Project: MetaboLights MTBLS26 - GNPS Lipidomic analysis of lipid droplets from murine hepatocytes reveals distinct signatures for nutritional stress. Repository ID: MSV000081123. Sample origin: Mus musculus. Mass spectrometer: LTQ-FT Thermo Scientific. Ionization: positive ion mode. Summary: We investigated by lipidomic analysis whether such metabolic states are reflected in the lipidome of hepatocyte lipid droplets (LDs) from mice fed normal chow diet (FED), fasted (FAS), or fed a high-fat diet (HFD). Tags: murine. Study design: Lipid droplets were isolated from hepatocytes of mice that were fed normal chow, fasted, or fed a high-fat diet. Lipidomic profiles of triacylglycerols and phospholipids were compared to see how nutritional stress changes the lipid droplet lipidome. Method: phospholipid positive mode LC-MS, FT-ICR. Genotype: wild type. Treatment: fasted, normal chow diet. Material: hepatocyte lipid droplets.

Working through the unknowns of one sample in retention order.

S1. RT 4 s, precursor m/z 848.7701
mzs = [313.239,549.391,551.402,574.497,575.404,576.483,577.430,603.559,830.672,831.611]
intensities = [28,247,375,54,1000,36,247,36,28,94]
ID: Best ion formula, uncertain: C53H102NO6+. Much of the strong signal is not assigned to this ion.

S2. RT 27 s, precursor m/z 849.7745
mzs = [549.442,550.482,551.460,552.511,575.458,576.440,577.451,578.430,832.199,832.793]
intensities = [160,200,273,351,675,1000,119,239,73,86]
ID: Best ion formula, uncertain: C57H101O4+. Much of the strong signal is not assigned to this ion.

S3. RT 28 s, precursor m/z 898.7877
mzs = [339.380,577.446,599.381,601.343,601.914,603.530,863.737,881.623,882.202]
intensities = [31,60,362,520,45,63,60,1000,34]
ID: Best ion formula, uncertain: C57H104NO6+. Much of the strong signal is not assigned to this ion.

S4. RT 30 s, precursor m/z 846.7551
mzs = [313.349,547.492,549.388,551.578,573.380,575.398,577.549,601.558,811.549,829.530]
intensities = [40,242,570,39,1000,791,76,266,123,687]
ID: Best ion formula, uncertain: C53H100NO6+. This scan alone may not settle the call. Much of the strong signal is not assigned to this ion.

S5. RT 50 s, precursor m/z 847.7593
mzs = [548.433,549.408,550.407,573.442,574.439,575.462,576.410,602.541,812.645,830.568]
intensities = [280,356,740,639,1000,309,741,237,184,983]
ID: Best ion formula, uncertain: C53H100NO6+. What was isolated is the M+1 isotope of that ion.

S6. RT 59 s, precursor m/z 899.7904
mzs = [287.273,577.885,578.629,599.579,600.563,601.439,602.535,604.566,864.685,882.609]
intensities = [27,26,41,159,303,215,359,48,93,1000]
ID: Best ion formula, uncertain: C57H104NO6+. What was isolated is the M+1 isotope of that ion.

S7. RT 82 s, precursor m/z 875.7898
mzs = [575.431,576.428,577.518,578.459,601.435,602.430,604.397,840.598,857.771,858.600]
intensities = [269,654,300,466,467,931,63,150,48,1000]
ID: Best ion formula, uncertain: C55H104NO6+. What was isolated is the M+1 isotope of that ion.

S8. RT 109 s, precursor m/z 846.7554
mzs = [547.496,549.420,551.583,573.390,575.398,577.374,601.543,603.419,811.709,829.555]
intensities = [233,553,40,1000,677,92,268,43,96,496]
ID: Best ion formula, uncertain: C53H100NO6+. This scan alone may not settle the call. Much of the strong signal is not assigned to this ion.

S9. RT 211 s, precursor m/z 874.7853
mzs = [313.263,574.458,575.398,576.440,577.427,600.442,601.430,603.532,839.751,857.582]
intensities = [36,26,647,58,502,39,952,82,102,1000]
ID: Best ion formula, uncertain: C55H104NO6+. Much of the strong signal is not assigned to this ion.

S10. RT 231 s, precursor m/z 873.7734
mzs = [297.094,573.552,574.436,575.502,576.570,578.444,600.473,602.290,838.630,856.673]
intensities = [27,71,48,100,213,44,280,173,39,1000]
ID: Best ion formula, uncertain: C55H102NO6+. What was isolated is the M+1 isotope of that ion.

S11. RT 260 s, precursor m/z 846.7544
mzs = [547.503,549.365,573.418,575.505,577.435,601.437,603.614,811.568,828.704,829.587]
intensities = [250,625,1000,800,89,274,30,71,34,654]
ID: Best ion formula, uncertain: C53H100NO6+. Much of the strong signal is not assigned to this ion.

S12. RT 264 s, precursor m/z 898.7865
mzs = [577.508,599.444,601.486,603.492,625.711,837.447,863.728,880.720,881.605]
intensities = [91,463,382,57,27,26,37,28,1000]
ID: Best ion formula, uncertain: C55H105NNaO6+. Another ion of the same compound would help confirm this. Much of the strong signal is not assigned to this ion.

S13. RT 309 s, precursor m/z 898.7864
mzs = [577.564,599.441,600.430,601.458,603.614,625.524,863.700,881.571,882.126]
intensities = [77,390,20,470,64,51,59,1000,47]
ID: Ion formula C57H104NO6+; adduct and structure open. This scan alone may not settle the call. Much of the strong signal is not assigned to this ion.

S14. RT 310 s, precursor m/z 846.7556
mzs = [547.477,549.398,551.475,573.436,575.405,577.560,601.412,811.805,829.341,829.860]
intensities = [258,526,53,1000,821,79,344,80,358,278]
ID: Best ion formula, uncertain: C53H100NO6+. Much of the strong signal is not assigned to this ion.

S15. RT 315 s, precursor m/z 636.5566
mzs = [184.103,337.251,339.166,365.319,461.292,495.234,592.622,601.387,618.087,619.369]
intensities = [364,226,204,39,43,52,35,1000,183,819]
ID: Best ion formula, uncertain: C39H74NO5+. Much of the strong signal is not assigned to this ion.

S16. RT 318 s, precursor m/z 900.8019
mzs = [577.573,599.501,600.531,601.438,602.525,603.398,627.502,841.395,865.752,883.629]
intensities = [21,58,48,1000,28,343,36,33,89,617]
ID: Best ion formula, uncertain: C57H106NO6+. Much of the strong signal is not assigned to this ion.

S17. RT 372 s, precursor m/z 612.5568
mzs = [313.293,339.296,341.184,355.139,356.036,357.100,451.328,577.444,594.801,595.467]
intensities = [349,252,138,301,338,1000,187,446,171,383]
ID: Best ion formula, uncertain: C37H74NO5+. Much of the strong signal is not assigned to this ion.

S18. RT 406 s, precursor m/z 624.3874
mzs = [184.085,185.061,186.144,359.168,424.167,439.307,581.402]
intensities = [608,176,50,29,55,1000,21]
assignment = ["","C12H9O2+","","","","C25H43O6+",""]
ID: Best ion formula, uncertain: C30H59NO10P+. This scan alone may not settle the call. (p = 0.70)

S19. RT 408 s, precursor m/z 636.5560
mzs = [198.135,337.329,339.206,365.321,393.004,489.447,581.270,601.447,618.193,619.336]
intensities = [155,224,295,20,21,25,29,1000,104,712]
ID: Best ion formula, uncertain: C39H74NO5+. This scan alone may not settle the call. Much of the strong signal is not assigned to this ion.

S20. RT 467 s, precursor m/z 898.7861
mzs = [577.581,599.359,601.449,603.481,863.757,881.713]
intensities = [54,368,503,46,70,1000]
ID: Best ion formula, uncertain: C57H104NO6+. Much of the strong signal is not assigned to this ion.

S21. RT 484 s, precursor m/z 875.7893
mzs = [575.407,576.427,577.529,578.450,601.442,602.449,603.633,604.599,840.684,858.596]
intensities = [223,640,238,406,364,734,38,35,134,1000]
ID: Best ion formula, uncertain: C55H104NO6+. What was isolated is the M+1 isotope of that ion.

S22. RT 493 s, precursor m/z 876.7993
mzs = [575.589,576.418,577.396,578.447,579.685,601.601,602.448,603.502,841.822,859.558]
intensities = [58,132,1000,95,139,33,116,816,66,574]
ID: Best ion formula, uncertain: C55H106NO6+. Much of the strong signal is not assigned to this ion.

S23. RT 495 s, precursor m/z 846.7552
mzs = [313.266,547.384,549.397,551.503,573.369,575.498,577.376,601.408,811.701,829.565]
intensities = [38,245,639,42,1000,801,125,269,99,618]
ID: Best ion formula, uncertain: C53H100NO6+. Much of the strong signal is not assigned to this ion.

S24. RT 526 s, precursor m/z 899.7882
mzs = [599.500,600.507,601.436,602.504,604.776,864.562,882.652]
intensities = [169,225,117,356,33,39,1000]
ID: Best ion formula, uncertain: C57H104NO6+. What was isolated is the M+1 isotope of that ion.

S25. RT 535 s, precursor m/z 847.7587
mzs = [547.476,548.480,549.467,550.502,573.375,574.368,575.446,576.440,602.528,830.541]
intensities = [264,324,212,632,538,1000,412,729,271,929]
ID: Best ion formula, uncertain: C53H100NO6+. What was isolated is the M+1 isotope of that ion.

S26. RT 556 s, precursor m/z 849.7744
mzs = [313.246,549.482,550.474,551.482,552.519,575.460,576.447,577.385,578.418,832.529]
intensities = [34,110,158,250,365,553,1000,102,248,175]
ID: Best ion formula, uncertain: C53H102NO6+. What was isolated is the M+1 isotope of that ion.

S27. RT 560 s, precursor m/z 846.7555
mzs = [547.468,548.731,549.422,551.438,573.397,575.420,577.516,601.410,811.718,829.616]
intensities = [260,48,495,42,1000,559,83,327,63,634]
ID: Best ion formula, uncertain: C53H100NO6+. Much of the strong signal is not assigned to this ion.

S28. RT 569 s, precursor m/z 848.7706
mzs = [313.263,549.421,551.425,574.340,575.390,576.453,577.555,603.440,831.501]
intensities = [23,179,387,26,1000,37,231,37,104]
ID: Best ion formula, uncertain: C53H102NO6+. Much of the strong signal is not assigned to this ion.

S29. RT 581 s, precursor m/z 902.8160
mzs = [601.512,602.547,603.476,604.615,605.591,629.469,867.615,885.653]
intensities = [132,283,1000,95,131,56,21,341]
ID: Best ion formula, uncertain: C57H108NO6+. Much of the strong signal is not assigned to this ion.

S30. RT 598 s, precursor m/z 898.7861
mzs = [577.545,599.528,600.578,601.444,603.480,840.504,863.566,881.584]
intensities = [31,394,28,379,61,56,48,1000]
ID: Best ion formula, uncertain: C57H104NO6+. Much of the strong signal is not assigned to this ion.

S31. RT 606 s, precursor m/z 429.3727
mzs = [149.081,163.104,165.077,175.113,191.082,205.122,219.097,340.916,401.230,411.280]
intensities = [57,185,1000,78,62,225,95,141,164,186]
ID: Best ion formula, uncertain: C29H49O2+. This scan alone may not settle the call. Much of the strong signal is not assigned to this ion.

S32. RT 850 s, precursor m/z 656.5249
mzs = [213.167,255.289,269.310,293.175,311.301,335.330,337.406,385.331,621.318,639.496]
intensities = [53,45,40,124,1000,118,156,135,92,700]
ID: Best ion formula, uncertain: C41H70NO5+. This scan alone may not settle the call. Much of the strong signal is not assigned to this ion.

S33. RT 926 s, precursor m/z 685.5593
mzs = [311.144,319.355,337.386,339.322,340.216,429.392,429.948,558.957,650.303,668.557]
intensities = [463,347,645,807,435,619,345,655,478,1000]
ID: Best ion formula, uncertain: C43H74NO5+. What was isolated is the M+1 isotope of that ion.

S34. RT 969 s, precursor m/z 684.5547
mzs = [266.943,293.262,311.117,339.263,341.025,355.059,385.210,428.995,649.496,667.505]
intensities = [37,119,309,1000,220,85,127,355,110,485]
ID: Best ion formula, uncertain: C43H74NO5+. Much of the strong signal is not assigned to this ion.
